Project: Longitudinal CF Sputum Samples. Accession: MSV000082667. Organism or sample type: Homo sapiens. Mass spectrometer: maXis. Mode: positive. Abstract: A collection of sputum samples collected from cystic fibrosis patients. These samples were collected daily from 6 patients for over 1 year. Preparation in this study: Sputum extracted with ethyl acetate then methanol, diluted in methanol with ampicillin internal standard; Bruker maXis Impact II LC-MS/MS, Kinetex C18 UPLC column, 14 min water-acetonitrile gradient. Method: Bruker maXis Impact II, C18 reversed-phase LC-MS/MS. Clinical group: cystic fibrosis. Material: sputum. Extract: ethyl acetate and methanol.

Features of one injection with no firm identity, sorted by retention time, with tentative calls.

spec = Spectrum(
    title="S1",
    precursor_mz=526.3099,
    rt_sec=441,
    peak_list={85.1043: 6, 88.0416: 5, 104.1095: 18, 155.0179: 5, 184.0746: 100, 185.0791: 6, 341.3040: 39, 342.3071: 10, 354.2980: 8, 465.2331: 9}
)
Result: Likely the lipid LPS 18:0 (C24H48NO9P, [M+H]+). Estimated probability 0.74.
Annotated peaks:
341.3040: C21H41O3+
354.2980: C21H40NO3+

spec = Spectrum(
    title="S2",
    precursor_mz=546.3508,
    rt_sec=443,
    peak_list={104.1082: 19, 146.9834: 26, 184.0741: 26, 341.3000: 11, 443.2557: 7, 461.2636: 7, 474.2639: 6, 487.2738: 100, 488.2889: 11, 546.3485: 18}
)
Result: Tentatively the lipid LPC 18:0 (C26H54NO7P, [M+Na]+).

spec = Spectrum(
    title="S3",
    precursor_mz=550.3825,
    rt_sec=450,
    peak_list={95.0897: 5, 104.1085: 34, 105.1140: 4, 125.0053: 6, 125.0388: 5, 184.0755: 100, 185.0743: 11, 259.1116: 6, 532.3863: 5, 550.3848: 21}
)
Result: Ion C28H57NO7P+, likely [M+H]+ of C28H56NO7P; structure open. Likely class: Glycerophospholipids. Estimated probability 0.84.

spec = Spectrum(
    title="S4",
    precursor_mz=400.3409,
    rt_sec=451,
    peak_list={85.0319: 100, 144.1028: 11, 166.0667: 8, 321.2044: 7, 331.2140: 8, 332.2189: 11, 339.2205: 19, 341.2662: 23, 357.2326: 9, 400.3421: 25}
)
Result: The ion is C23H46NO4+. Some main peaks are unassigned, so the spectrum may be mixed.

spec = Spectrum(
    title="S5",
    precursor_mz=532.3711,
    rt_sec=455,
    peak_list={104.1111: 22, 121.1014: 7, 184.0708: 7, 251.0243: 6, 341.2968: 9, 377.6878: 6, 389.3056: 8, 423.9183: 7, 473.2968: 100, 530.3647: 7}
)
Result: Tentatively the lipid LPC O-18:0 (C26H56NO6P, [M+Na]+). Estimated probability 0.64.
Annotated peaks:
121.1014: C9H13+
389.3056: C25H41O3+
473.2968: C23H47NaO6P+ loss of C3H9N

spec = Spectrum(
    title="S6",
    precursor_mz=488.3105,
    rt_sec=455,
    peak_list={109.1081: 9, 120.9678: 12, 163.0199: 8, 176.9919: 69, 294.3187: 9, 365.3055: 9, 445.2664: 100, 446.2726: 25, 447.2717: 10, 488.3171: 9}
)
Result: Tentatively the lipid LPE O-18:1 (C23H48NO6P, [M+Na]+). Estimated probability 0.60.
Annotated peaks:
120.9678: C2H2O4P+
176.9919: C3H7NaO5P+
445.2664: C21H43NaO6P+ loss of C2H5N

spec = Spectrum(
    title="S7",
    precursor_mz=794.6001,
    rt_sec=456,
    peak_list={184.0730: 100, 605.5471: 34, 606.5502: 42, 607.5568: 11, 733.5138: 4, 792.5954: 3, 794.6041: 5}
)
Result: Tentatively the lipid PC O-38:5 (C46H84NO7P, [M+H]+). A better scan would help confirm this. Estimated probability 0.59.
Annotated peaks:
605.5471: C39H73O4+
794.6041: C46H85NO7P+ (precursor)

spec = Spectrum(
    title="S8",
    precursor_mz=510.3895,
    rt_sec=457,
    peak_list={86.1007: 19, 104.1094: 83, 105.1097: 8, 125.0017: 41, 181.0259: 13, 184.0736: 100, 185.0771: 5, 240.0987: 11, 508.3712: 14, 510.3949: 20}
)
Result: Likely the lipid LPC O-18:0 (C26H56NO6P, [M+H]+). Estimated probability 0.75.
Annotated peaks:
181.0259: C5H10O5P+
240.0987: C8H19NO5P+
510.3949: C26H57NO6P+ (precursor)

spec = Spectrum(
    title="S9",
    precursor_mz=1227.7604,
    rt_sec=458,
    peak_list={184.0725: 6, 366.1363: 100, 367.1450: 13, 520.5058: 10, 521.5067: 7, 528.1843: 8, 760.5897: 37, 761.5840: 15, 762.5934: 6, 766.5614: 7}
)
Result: Ion C60H111N2O23+, likely [M+H]+ of C60H110N2O23; structure open. A better scan would help confirm this. Estimated probability 0.74.
Annotated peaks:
366.1363: C14H24NO10+
760.5897: C42H82NO10+
761.5840: C41H81N2O10+
766.5614: C40H80NO12+
Candidates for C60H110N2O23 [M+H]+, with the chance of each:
Gb4Cer d18:1/16:0, CCCCCCCCCCCCCC=CC(O)C(COC1OC(CO)C(OC2OC(CO)C(OC3OC(CO)C(O)C(OC4OC(CO)C(O)C(O)C4NC(C)=O)C3O)C(O)C2O)C(O)C1O)NC(=O)CCCCCCCCCCCCCCC (10%)
GA1 d18:1/16:0, CCCCCCCCCCCCCC=CC(O)C(COC1OC(CO)C(OC2OC(CO)C(OC3OC(CO)C(O)C(OC4OC(CO)C(O)C(O)C4O)C3NC(C)=O)C(O)C2O)C(O)C1O)NC(=O)CCCCCCCCCCCCCCC (7%)
GA1 d18:0/28:5, CCCCCCC=CCCCCCCCC(=O)NC(COC1OC(CO)C(OC2OC(CO)C(OC3OC(CO)C(O)C(OC4OC(CO)C(O)C(O)C4O)C3NC(C)=O)C(O)C2O)C(O)C1O)C(O)CCCCCCCCCCCCCCC (6%)
GA1 d20:0/14:1, CCCCC=CCCCCCCCC(=O)NC(COC1OC(CO)C(OC2OC(CO)C(OC3OC(CO)C(O)C(OC4OC(CO)C(O)C(O)C4O)C3NC(C)=O)C(O)C2O)C(O)C1O)C(O)CCCCCCCCCCCCCCCCC (6%)
GA1 d18:0/32:6, CCCCCCCCCC=CCCCCC(=O)NC(COC1OC(CO)C(OC2OC(CO)C(OC3OC(CO)C(O)C(OC4OC(CO)C(O)C(O)C4O)C3NC(C)=O)C(O)C2O)C(O)C1O)C(O)CCCCCCCCCCCCCCC (5%)
something else (66%)

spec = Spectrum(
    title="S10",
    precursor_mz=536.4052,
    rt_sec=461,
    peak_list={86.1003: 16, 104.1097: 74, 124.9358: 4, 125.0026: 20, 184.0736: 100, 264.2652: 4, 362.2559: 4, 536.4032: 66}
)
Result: Ion C28H59NO6P+, likely [M+H]+ of C28H58NO6P; structure open. Likely class: Glycerophospholipids. A better scan would help confirm this. Estimated probability 0.91.

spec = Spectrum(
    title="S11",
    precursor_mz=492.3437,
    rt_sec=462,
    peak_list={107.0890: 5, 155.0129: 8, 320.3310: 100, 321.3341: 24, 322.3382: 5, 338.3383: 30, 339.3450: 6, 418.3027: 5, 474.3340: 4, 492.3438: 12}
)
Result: Likely the lipid LPE O-20:2 (C25H50NO6P, [M+H]+). Estimated probability 0.87.
Annotated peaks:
320.3310: C22H42N+
492.3438: C25H51NO6P+ (precursor)

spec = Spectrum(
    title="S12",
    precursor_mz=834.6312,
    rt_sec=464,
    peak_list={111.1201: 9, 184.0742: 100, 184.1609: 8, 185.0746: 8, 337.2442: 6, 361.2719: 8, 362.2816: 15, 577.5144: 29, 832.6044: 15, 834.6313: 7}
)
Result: Best ion formula, uncertain: C49H89NO7P+.
Annotated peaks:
361.2719: C23H37O3+
577.5144: C37H69O4+
834.6313: C49H89NO7P+ (precursor)

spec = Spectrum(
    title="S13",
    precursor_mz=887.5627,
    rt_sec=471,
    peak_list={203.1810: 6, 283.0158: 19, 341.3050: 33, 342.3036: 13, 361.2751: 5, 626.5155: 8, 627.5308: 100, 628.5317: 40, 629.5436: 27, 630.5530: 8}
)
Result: Tentatively the lipid PI 38:4 (C47H83O13P, [M+H]+). Estimated probability 0.52.
Annotated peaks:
283.0158: C15H8O4P+
341.3050: C21H41O3+
361.2751: C23H37O3+
627.5308: C41H71O4+

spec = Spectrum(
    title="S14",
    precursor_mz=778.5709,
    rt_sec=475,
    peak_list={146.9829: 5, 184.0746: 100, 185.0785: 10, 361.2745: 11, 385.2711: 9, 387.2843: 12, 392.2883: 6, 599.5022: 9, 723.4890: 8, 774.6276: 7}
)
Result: Best ion formula, uncertain: C45H81NO7P+.
Annotated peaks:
146.9829: C4H4O4P+
361.2745: C23H37O3+
599.5022: C39H67O4+

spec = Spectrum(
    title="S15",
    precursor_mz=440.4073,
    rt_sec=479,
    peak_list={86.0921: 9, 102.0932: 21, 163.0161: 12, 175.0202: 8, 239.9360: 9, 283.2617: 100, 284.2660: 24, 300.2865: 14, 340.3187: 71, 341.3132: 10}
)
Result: Best ion formula, uncertain: C27H54NO3+. A better scan would help confirm this. Estimated probability 0.70.
Annotated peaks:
283.2617: C18H35O2+
340.3187: C21H42NO2+

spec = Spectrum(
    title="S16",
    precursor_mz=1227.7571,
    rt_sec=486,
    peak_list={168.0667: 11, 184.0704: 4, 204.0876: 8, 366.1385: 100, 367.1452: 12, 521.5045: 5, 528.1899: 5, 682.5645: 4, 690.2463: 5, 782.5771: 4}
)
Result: [M+H]+ of C60H110N2O23; a weak lead is CCCCCCCCCCCCCC=CC(O)C(COC1OC(CO)C(OC2OC(CO)C(OC3OC(CO)C(O)C(O)C3NC(C)=O)C(OC3OC(CO)C(O)C(O)C3O)C2O)C(O)C1O)NC(=O)CCCCCCCCCCCCCCC or something close to it. Estimated probability 0.51.
Annotated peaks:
168.0667: C11H8N2+•
366.1385: C14H24NO10+
782.5771: C44H80NO10+

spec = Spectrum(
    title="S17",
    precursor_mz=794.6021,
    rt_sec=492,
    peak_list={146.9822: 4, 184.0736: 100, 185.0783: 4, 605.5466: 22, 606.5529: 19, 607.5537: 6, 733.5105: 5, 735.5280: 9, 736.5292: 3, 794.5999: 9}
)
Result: Ion C46H85NO7P+, likely [M+H]+ of C46H84NO7P; structure open. Likely class: Glycerophospholipids. A better scan would help confirm this. Estimated probability 0.76.
Annotated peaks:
605.5466: C39H73O4+
606.5529: C35H77NO4P+
735.5280: C43H76O7P+ loss of C3H9N
794.5999: C46H85NO7P+ (precursor)

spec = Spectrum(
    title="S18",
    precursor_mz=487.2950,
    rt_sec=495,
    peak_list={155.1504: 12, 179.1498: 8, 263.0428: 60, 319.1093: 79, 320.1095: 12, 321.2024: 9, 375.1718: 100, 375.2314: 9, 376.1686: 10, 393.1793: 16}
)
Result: Best ion formula, uncertain: C29H44O4P+. A better scan would help confirm this. Estimated probability 0.80.
Annotated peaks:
319.1093: C17H20O4P+
375.1718: C21H28O4P+

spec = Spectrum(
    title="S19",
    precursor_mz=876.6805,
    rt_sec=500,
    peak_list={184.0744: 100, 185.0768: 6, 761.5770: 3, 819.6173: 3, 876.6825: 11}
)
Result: Likely the lipid PC O-44:6 (C52H94NO7P, [M+H]+). Estimated probability 0.75.

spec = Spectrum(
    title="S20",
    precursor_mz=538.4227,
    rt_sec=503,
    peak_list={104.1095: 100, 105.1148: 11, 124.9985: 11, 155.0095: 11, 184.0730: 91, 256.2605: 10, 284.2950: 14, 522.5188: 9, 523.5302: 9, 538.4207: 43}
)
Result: The ion is C28H61NO6P+. A better scan would help confirm this. Estimated probability 0.96.
Annotated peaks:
124.9985: C2H6O4P+
155.0095: C3H8O5P+
284.2950: C18H38NO+
538.4207: C28H61NO6P+ (precursor)

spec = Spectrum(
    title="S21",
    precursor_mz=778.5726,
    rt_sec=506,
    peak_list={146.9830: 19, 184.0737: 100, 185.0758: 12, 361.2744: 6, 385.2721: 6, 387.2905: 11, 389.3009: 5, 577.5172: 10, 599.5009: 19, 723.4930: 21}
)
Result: Ion C45H81NO7P+, likely [M+H]+ of C45H80NO7P; structure open. Estimated probability 0.75.
Annotated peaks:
146.9830: C4H4O4P+
361.2744: C23H37O3+
577.5172: C37H69O4+
599.5009: C39H67O4+

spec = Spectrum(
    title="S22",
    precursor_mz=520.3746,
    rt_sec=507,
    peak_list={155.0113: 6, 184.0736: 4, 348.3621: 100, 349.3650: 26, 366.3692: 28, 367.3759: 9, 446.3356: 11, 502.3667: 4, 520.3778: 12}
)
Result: Likely the lipid LPE O-22:2 (C27H54NO6P, [M+H]+). Estimated probability 0.87.
Annotated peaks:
348.3621: C24H46N+
446.3356: C24H49NO4P+ loss of C3H6O2
502.3667: C27H53NO5P+ loss of H2O
520.3778: C27H55NO6P+ (precursor)

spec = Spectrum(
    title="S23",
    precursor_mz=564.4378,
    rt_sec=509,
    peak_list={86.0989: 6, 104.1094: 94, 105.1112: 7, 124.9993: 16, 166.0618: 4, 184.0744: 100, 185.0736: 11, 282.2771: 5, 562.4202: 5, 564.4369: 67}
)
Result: The ion is C30H63NO6P+.

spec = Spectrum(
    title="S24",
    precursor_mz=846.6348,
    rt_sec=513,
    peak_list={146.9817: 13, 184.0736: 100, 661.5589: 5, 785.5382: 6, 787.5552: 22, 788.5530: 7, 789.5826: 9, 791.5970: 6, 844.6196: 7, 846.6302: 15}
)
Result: Ion C50H89NO7P+, likely [M+H]+ of C50H88NO7P; structure open. Likely class: Glycerophospholipids. A better scan would help confirm this. Estimated probability 0.85.
Annotated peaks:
788.5530: C46H79NO7P+ loss of C4H10
789.5826: C47H82O7P+ loss of C3H7N
791.5970: C47H84O7P+ loss of C3H5N
846.6302: C50H89NO7P+ (precursor)

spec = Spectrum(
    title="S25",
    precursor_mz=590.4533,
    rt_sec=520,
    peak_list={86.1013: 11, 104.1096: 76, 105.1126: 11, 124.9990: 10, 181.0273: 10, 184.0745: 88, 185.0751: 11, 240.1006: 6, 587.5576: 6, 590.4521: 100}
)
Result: Best ion formula, uncertain: C32H65NO6P+. A better scan would help confirm this.

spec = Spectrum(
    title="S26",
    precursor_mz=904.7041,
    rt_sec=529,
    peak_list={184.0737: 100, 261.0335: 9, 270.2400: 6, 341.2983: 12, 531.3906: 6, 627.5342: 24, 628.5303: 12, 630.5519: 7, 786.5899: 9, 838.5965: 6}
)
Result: Tentatively the lipid PC O-46:7 (C54H96NO7P, [M+H]+). The selected precursor is its M+2 isotope peak. Estimated probability 0.57.

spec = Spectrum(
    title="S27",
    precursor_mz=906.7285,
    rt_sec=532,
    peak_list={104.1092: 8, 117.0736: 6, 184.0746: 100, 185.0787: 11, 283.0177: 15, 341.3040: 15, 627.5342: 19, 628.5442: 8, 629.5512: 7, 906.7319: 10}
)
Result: Tentatively the lipid PC O-46:5 (C54H100NO7P, [M+H]+). Estimated probability 0.67.
Annotated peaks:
341.3040: C21H41O3+
627.5342: C41H71O4+
628.5442: C37H75NO4P+
629.5512: C41H73O4+
906.7319: C54H101NO7P+ (precursor)

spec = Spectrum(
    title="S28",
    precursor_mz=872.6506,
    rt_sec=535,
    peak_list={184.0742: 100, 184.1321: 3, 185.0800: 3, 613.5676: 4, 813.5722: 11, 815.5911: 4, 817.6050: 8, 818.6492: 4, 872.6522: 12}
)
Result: Best ion formula, uncertain: C52H91NO7P+. A better scan would help confirm this. Estimated probability 0.66.
Annotated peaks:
813.5722: C49H82O7P+ loss of C3H9N
815.5911: C49H84O7P+ loss of C3H7N
817.6050: C49H86O7P+ loss of C3H5N
872.6522: C52H91NO7P+ (precursor)

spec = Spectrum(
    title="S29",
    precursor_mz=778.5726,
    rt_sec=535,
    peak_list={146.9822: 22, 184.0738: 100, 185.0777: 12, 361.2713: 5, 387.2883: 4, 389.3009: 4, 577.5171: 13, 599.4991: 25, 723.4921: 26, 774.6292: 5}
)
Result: Ion C45H81NO7P+, likely [M+H]+ of C45H80NO7P; structure open. Estimated probability 0.75.
Annotated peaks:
361.2713: C23H37O3+
387.2883: C25H39O3+
577.5171: C37H69O4+
599.4991: C39H67O4+

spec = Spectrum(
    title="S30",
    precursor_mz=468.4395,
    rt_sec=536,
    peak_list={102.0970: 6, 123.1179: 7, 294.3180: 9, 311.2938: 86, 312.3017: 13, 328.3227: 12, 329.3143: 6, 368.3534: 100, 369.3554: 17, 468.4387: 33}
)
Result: [M+H]+ of C29H57NO3; a weak lead is CCCCCCCCCCCCCCCCCC(=O)OCCN1C(C)(C)CC(O)CC1(C)C or something close to it. Likely class: Fatty Acyls. A better scan would help confirm this. Estimated probability 0.70.
Annotated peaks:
311.2938: C20H39O2+
368.3534: C23H46NO2+
468.4387: C29H58NO3+ (precursor)
Candidates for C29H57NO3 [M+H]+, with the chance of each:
CCCCCCCCCCCCCCCCCC(=O)OCCN1C(C)(C)CC(O)CC1(C)C (70%)
something else (30%)
